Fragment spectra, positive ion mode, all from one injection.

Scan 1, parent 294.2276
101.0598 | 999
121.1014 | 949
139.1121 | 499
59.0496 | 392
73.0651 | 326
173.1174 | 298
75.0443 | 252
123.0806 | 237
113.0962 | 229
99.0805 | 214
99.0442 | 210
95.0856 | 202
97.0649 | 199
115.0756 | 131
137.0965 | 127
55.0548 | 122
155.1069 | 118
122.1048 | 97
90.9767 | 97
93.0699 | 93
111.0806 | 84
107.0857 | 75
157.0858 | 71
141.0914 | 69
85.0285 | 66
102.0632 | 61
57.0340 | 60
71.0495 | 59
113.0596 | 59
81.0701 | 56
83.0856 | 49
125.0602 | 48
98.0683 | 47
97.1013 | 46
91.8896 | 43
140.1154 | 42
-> Ion C14H32NO5+, likely [M+NH4]+ of C14H28O5; structure open. Confidence 0.87. tR 2.8 min.
Peak assignments: m/z 157.0858 C8H13O3+; m/z 155.1069 C9H15O2+; m/z 141.0914 C8H13O2+; m/z 139.1121 C9H15O+; m/z 137.0965 C9H13O+; m/z 125.0602 C7H9O2+; m/z 121.1014 C9H13+; m/z 115.0756 C6H11O2+; m/z 113.0962 C7H13O+; m/z 113.0596 C6H9O2+; m/z 111.0806 C7H11O+; m/z 107.0857 C8H11+; m/z 101.0598 C5H9O2+; m/z 99.0805 C6H11O+; m/z 99.0442 C5H7O2+; m/z 97.1013 C7H13+; m/z 97.0649 C6H9O+; m/z 95.0856 C7H11+; m/z 93.0699 C7H9+; m/z 85.0285 C4H5O2+; m/z 83.0856 C6H11+; m/z 81.0701 C6H9+; m/z 75.0443 C3H7O2+; m/z 73.0651 C4H9O+; m/z 71.0495 C4H7O+; m/z 59.0496 C3H7O+; m/z 57.0340 C3H5O+; m/z 55.0548 C4H7+

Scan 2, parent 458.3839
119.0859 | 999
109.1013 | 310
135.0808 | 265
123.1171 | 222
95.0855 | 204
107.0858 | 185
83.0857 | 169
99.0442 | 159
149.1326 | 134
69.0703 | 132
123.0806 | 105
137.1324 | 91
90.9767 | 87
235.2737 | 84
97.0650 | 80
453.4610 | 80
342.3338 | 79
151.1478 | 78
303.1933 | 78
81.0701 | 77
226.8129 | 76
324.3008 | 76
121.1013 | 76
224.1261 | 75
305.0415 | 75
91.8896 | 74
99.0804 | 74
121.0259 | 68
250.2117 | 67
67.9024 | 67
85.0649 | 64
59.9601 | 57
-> Best ion formula, uncertain: C26H52NO5+. This ion alone may not settle the call. Confidence 0.59. tR 6.0 min.
Peak assignments: m/z 151.1478 C11H19+; m/z 149.1326 C11H17+; m/z 137.1324 C10H17+; m/z 135.0808 C9H11O+; m/z 123.1171 C9H15+; m/z 121.1013 C9H13+; m/z 119.0859 C9H11+; m/z 109.1013 C8H13+; m/z 107.0858 C8H11+; m/z 99.0804 C6H11O+; m/z 99.0442 C5H7O2+; m/z 97.0650 C6H9O+; m/z 95.0855 C7H11+; m/z 85.0649 C5H9O+; m/z 83.0857 C6H11+; m/z 81.0701 C6H9+; m/z 69.0703 C5H9+

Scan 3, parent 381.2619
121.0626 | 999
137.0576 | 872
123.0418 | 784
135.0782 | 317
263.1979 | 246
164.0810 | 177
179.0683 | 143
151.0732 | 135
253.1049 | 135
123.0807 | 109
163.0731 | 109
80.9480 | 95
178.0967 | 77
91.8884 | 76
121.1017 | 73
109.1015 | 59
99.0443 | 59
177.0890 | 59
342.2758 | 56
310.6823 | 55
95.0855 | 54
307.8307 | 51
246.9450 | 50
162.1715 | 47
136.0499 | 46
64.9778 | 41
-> Small ions: 121.1017 C9H13+, 109.1015 C8H13+, 99.0443 C5H7O2+, 95.0855 C7H11+. tR 4.9 min.

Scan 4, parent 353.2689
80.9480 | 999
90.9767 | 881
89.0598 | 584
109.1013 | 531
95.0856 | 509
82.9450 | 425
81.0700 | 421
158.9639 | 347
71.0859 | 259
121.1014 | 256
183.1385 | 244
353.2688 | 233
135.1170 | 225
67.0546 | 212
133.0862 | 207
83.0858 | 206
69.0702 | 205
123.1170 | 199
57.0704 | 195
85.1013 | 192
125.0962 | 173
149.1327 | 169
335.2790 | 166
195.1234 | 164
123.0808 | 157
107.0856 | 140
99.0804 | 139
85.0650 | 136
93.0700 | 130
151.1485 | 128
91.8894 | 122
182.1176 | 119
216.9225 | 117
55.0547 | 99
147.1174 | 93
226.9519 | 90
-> Best ion formula, uncertain: C21H37O4+. Confidence 0.55. tR 5.4 min.
Peak assignments: m/z 353.2688 precursor; m/z 183.1385 C11H19O2+; m/z 151.1485 C11H19+; m/z 149.1327 C11H17+; m/z 147.1174 C11H15+; m/z 135.1170 C10H15+; m/z 125.0962 C8H13O+; m/z 123.1170 C9H15+; m/z 121.1014 C9H13+; m/z 109.1013 C8H13+; m/z 107.0856 C8H11+; m/z 99.0804 C6H11O+; m/z 95.0856 C7H11+; m/z 93.0700 C7H9+; m/z 85.1013 C6H13+; m/z 85.0650 C5H9O+; m/z 83.0858 C6H11+; m/z 81.0700 C6H9+; m/z 71.0859 C5H11+; m/z 69.0702 C5H9+; m/z 67.0546 C5H7+; m/z 57.0704 C4H9+; m/z 55.0547 C4H7+

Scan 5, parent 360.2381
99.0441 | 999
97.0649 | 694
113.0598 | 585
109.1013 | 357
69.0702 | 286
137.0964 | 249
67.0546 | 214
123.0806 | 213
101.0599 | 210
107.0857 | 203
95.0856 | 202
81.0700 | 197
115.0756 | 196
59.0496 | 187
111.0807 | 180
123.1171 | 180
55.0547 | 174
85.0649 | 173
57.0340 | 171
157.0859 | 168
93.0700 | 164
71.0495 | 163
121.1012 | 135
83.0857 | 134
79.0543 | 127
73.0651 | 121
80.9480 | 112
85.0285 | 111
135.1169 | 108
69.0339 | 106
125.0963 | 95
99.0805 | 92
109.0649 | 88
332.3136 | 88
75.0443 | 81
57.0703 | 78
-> Ion C18H34NO6+, likely [M+NH4]+ of C18H30O6; structure open. Confidence 0.90. tR 5.0 min.
Peak assignments: m/z 157.0859 C8H13O3+; m/z 137.0964 C9H13O+; m/z 135.1169 C10H15+; m/z 125.0963 C8H13O+; m/z 123.1171 C9H15+; m/z 121.1012 C9H13+; m/z 115.0756 C6H11O2+; m/z 113.0598 C6H9O2+; m/z 111.0807 C7H11O+; m/z 109.1013 C8H13+; m/z 109.0649 C7H9O+; m/z 107.0857 C8H11+; m/z 101.0599 C5H9O2+; m/z 99.0805 C6H11O+; m/z 99.0441 C5H7O2+; m/z 97.0649 C6H9O+; m/z 95.0856 C7H11+; m/z 93.0700 C7H9+; m/z 85.0649 C5H9O+; m/z 85.0285 C4H5O2+; m/z 83.0857 C6H11+; m/z 81.0700 C6H9+; m/z 79.0543 C6H7+; m/z 75.0443 C3H7O2+; m/z 73.0651 C4H9O+; m/z 71.0495 C4H7O+; m/z 69.0702 C5H9+; m/z 69.0339 C4H5O+; m/z 67.0546 C5H7+; m/z 59.0496 C3H7O+; m/z 57.0703 C4H9+; m/z 57.0340 C3H5O+; m/z 55.0547 C4H7+

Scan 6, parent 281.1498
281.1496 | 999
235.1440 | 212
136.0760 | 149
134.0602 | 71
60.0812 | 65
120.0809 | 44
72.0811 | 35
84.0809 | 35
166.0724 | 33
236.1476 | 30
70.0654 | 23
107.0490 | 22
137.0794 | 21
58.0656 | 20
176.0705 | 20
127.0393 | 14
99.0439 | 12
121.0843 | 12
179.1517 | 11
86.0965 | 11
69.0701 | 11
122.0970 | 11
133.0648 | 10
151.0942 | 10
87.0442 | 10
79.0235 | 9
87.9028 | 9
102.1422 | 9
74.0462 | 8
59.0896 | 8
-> Ion formula C14H21N2O4+; adduct and structure open. Class: Carboxylic acids and derivatives. This scan alone may not settle the call. Confidence 0.97. tR 0.6 min.
Peak assignments: m/z 281.1496 precursor; m/z 235.1440 C13H19N2O2+ loss of CH2O2; m/z 176.0705 C10H10NO2+; m/z 136.0760 C8H10NO+; m/z 134.0602 C8H8NO+; m/z 133.0648 C9H9O+; m/z 127.0393 C6H7O3+; m/z 122.0970 C8H12N+; m/z 120.0809 C8H10N+; m/z 107.0490 C7H7O+; m/z 99.0439 C5H7O2+; m/z 87.0442 C4H7O2+; m/z 86.0965 C5H12N+; m/z 84.0809 C5H10N+; m/z 72.0811 C4H10N+; m/z 70.0654 C4H8N+; m/z 69.0701 C5H9+; m/z 60.0812 C3H10N+; m/z 58.0656 C3H8N+
Chance of each structure for C14H21N2O4 [M]+: C[N+](C)(C)CC(=O)NC(Cc1ccc(O)cc1)C(=O)O, p=30%; none of these, p=70%

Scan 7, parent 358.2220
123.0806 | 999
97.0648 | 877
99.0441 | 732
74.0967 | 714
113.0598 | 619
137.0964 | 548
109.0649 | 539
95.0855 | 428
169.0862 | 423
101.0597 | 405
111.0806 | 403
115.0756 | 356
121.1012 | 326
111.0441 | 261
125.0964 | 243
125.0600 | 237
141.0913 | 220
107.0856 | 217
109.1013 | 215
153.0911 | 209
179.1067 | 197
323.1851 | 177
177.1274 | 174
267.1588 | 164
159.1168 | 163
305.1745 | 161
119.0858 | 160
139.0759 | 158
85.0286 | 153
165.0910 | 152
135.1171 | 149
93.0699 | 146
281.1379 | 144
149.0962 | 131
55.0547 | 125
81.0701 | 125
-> Best ion formula, uncertain: C18H32NO6+. Confidence 0.89. tR 3.6 min.
Peak assignments: m/z 323.1851 C18H27O5+ loss of H2O + NH3; m/z 305.1745 C18H25O4+ loss of 2 H2O + NH3; m/z 281.1379 C15H21O5+ loss of C3H11NO; m/z 267.1588 C15H23O4+ loss of C3H9NO2; m/z 179.1067 C11H15O2+; m/z 177.1274 C12H17O+; m/z 169.0862 C9H13O3+; m/z 165.0910 C10H13O2+; m/z 159.1168 C12H15+; m/z 153.0911 C9H13O2+; m/z 149.0962 C10H13O+; m/z 141.0913 C8H13O2+; m/z 139.0759 C8H11O2+; m/z 137.0964 C9H13O+; m/z 135.1171 C10H15+; m/z 125.0964 C8H13O+; m/z 125.0600 C7H9O2+; m/z 121.1012 C9H13+; m/z 119.0858 C9H11+; m/z 115.0756 C6H11O2+; m/z 113.0598 C6H9O2+; m/z 111.0806 C7H11O+; m/z 111.0441 C6H7O2+; m/z 109.1013 C8H13+; m/z 109.0649 C7H9O+; m/z 107.0856 C8H11+; m/z 101.0597 C5H9O2+; m/z 99.0441 C5H7O2+; m/z 97.0648 C6H9O+; m/z 95.0855 C7H11+; m/z 93.0699 C7H9+; m/z 85.0286 C4H5O2+; m/z 81.0701 C6H9+; m/z 55.0547 C4H7+

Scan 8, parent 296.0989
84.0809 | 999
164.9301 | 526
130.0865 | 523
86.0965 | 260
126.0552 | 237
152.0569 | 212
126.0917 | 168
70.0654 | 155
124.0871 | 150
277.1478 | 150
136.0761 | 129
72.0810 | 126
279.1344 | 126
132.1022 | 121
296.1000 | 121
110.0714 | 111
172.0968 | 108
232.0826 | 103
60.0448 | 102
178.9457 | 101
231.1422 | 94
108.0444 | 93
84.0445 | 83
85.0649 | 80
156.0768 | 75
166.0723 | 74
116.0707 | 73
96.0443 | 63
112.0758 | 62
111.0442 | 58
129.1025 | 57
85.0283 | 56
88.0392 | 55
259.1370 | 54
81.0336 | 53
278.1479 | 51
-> Mass differences fit CH2O2 + H2O to 232.0826. Small ions: 156.0768 C6H10N3O2+, 132.1022 C6H14NO2+, 130.0865 C6H12NO2+, 129.1025 C6H13N2O+, 126.0917 C7H12NO+, 126.0552 C6H8NO2+, 124.0871 C6H10N3+, 116.0707 C5H10NO2+, 112.0758 C6H10NO+, 111.0442 C6H7O2+, 110.0714 C5H8N3+, 108.0444 C6H6NO+, 96.0443 C5H6NO+, 88.0392 C3H6NO2+, 86.0965 C5H12N+, 85.0649 C5H9O+, 85.0283 C4H5O2+, 84.0809 C5H10N+, 84.0445 C4H6NO+, 81.0336 C5H5O+, 72.0810 C4H10N+, 70.0654 C4H8N+, 60.0448 C2H6NO+. Commonly read as 86.0965 (leucine or isoleucine immonium), 84.0809 (lysine or pipecolate immonium), 70.0654 (proline immonium), though other structures fit. tR 0.3 min.

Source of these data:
Sample origin: Mus musculus
Mass spectrometer: Q Exactive
Study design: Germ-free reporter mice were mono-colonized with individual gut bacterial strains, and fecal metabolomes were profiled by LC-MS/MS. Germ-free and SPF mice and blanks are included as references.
Treatment: mono-colonized with Klebsiella sp
Material: feces
Title: Mono-Colonized GF Reporter Mice
